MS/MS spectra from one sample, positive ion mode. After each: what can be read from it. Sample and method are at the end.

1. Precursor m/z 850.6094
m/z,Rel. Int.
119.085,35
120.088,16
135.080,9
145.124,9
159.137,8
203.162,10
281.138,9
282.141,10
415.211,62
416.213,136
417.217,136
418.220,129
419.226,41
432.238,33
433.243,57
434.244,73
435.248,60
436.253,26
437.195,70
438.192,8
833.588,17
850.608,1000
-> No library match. Formula: undetermined. Precursor loses NH3 to 833.588. Fragments with one fitting formula: 145.124 C8H17O2+, 119.085 C9H11+. Eluted at 45 s.

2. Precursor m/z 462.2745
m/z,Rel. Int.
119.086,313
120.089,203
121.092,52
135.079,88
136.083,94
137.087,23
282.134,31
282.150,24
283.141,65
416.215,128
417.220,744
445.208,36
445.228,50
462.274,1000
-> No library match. Formula: undetermined. Precursor loses C2H7N to 417.220. Fragments with one fitting formula: 119.086 C9H11+. Eluted at 48 s.

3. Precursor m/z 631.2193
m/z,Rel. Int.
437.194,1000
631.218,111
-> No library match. Formula candidates: C23H39N2O18+, score 0.11; C28H39O16+, score 0.08. Eluted at 53 s.

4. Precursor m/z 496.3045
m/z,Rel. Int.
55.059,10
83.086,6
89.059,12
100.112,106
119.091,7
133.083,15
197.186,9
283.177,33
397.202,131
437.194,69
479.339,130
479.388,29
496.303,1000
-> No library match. Formula: undetermined. Fragments with one fitting formula: 100.112 C6H14N+, 89.059 C4H9O2+. Eluted at 59 s.

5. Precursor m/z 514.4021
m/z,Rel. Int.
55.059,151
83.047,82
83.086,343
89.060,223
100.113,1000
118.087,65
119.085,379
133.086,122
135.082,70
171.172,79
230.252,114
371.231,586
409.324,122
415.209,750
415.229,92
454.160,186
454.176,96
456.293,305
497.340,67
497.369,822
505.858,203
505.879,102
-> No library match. Formula: undetermined. Fragments with one fitting formula: 135.082 C9H11O+, 119.085 C9H11+, 118.087 C5H12NO2+, 100.113 C6H14N+, 89.060 C4H9O2+, 83.086 C6H11+. Often a marker: 89.060 (polyethylene glycol unit); isomers are possible. Eluted at 59 s.

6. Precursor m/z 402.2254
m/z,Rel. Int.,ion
133.065,1000,C9H9O+
235.132,42,C14H19O3+ loss of C9H13NO2
251.128,588,C14H19O4+ loss of C9H13NO
385.201,158,C23H29O5+ loss of NH3
402.225,42,C23H32NO5+ (precursor)
-> Best ion formula, uncertain: C23H32NO5+. (p = 0.67). Eluted at 62 s.

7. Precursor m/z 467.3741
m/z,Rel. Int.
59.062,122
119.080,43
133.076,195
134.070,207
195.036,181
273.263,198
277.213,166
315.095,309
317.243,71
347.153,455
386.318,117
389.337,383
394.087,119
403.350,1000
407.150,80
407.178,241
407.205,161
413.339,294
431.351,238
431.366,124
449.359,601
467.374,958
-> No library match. Formula: undetermined. Fragments with one fitting formula: 133.076 C8H9N2+, 59.062 C2H7N2+. Eluted at 65 s.

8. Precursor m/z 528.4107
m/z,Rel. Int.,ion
59.053,13,
59.062,13,
87.046,31,
89.063,93,
133.085,61,
159.120,14,
177.110,78,
279.225,14,
327.197,51,
328.268,30,
371.230,268,C16H35O9+ loss of C10H23N
387.263,76,
475.388,49,
493.385,74,
493.418,37,
511.350,25,
511.388,395,C26H55O9+ loss of NH3
511.411,88,
519.872,38,
528.409,1000,C26H58NO9+ (precursor)
-> Tentatively CCCCCCCCCCOCCOCCOCCOCCOCCOCCOCCOCCO or a related isomer (C26H54O9, [M+NH4]+). (p = 0.57). Eluted at 70 s.
Chance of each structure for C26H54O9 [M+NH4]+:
- 57% CCCCCCCCCCOCCOCCOCCOCCOCCOCCOCCOCCO
- 43% not listed

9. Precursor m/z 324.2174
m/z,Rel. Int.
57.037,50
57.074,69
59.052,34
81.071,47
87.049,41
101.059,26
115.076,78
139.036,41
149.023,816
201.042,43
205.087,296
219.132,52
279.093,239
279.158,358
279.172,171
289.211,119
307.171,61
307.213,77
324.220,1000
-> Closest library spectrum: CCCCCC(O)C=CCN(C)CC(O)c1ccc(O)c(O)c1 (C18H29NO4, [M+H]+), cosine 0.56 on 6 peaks; too weak to name it. Formula candidates: C18H30NO4+, score 0.39. Fragments with one fitting formula: 81.071 C6H9+. Eluted at 75 s.

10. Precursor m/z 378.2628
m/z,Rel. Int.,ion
55.055,44,C4H7+
100.113,378,C6H14N+
119.087,55,C9H11+
121.101,65,C9H13+
135.076,41,
187.147,81,
195.037,33,
245.187,145,
256.962,110,
256.975,43,
263.200,1000,C17H27O2+ loss of C5H9NO2
274.969,39,
279.096,89,
296.256,61,
324.209,32,
361.222,34,
361.246,56,
378.261,125,C22H36NO4+ (precursor)
-> Best ion formula, uncertain: C22H36NO4+. (p = 0.68). Eluted at 75 s.

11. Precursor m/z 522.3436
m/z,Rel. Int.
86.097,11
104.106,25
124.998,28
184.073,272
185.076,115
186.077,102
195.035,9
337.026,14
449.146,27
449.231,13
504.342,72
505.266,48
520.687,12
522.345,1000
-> A weak lead: LPC 18:2, C26H50NO7P, [M+H]+. What was isolated is the M+2 isotope of that ion. (p = 0.52). Eluted at 80 s.

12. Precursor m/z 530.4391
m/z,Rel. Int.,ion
81.070,57,C6H9+
88.079,42,
135.075,55,
137.098,47,
141.127,59,C9H17O+
151.108,35,
155.144,49,C10H19O+
197.151,34,
231.100,41,
245.223,166,
263.238,190,C18H31O+
281.248,1000,C18H33O2+
299.258,497,C18H35O3+
317.267,569,
415.208,66,
470.170,61,
477.391,103,
495.401,84,
513.297,110,
513.399,61,
513.418,67,C30H57O6+ loss of NH3
530.441,334,C30H60NO6+ (precursor)
-> Likely formula C30H56O6 ([M+NH4]+, ion C30H60NO6+). (p = 0.83). Eluted at 81 s.

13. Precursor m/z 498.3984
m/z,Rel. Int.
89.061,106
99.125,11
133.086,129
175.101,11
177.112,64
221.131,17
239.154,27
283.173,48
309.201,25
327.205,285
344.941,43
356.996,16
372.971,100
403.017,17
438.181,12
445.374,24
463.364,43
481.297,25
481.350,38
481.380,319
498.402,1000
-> Ion formula C25H56NO8+; adduct and structure open. A better scan would help confirm this. Eluted at 87 s.

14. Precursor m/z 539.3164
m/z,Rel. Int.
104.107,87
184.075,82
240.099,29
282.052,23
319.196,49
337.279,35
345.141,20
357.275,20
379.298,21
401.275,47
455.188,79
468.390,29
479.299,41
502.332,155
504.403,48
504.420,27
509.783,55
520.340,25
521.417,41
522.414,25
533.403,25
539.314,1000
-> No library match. Formula: undetermined. Precursor loses C2H4O2 to 479.299. Fragments with one fitting formula: 104.107 C5H14NO+. Often a marker: 104.107 (choline); isomers are possible. Eluted at 88 s.

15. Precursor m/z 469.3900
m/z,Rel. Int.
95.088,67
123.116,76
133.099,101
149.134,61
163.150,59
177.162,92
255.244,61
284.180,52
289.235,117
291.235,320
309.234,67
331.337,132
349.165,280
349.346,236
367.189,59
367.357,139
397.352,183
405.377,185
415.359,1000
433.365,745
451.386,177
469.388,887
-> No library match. Formula: undetermined. Precursor loses 3 H2O to 415.359, CH2O2 + H2O to 405.377. Eluted at 94 s.

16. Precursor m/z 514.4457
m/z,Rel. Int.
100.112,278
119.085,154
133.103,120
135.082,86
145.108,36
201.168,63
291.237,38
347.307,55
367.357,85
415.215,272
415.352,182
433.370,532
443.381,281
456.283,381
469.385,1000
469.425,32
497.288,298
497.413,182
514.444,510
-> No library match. Formula: undetermined. Fragments with one fitting formula: 135.082 C9H11O+, 133.103 C10H13+, 100.112 C6H14N+. Eluted at 95 s.

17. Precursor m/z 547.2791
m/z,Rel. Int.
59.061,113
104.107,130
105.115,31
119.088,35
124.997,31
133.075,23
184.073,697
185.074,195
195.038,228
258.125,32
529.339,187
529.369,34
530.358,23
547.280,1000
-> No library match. Formula: undetermined. Fragments with one fitting formula: 104.107 C5H14NO+, 59.061 C2H7N2+. Often a marker: 104.107 (choline); isomers are possible. Eluted at 96 s.

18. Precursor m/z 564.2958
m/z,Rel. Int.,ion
119.086,378,C9H11+
133.065,78,C9H9O+
279.124,148,C15H19O5+
413.188,38,
413.208,39,
427.181,49,
547.270,1000,C33H39O7+ loss of NH3
564.303,465,C33H42NO7+ (precursor)
-> Best ion formula, uncertain: C33H42NO7+. (p = 0.57). Eluted at 96 s.

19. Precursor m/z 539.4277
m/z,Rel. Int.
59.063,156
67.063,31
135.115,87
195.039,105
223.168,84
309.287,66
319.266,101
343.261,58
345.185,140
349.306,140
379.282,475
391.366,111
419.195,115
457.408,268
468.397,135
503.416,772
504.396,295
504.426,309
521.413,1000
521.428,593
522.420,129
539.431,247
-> Best ion formula, uncertain: C32H59O6+. A better scan would help confirm this. Eluted at 100 s.

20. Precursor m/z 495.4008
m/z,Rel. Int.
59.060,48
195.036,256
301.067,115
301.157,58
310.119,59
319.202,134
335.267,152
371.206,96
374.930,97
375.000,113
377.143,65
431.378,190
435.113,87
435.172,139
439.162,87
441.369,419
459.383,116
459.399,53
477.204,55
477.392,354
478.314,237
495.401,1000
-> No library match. Formula: undetermined. Precursor loses H2O to 477.392, 2 H2O to 459.383, 3 H2O to 441.369. Fragments with one fitting formula: 59.060 C2H7N2+. Eluted at 118 s.

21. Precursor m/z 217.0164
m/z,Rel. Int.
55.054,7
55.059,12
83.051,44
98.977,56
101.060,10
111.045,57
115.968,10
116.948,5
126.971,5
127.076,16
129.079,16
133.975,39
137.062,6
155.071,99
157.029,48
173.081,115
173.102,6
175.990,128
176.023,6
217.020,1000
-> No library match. Formula: undetermined. Fragments with one fitting formula: 111.045 C6H7O2+, 55.054 C4H7+. Eluted at 120 s.

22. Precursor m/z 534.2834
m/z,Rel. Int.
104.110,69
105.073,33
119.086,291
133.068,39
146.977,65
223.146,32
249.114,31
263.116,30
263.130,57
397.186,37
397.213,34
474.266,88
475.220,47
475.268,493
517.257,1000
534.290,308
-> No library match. Formula candidates: C28H44N3O3S2+, score 0.09. Precursor loses NH3 to 517.257. Fragments with one fitting formula: 119.086 C9H11+. Eluted at 123 s.

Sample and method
Sample origin: Homo sapiens
Study design: Serum from breast cancer patients was profiled by untargeted metabolomics and lipidomics before and after 3 months of aromatase inhibitor therapy. Half of the patients stopped treatment within 6 months because of arthralgia; the other half stayed on therapy for at least 24 months without significant arthralgia. The aim is to find the effects of therapy and profile changes linked to symptoms.
Material: serum
Time: baseline
Treatment: before aromatase inhibitor therapy
Clinical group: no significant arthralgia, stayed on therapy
Method: positive mode
Data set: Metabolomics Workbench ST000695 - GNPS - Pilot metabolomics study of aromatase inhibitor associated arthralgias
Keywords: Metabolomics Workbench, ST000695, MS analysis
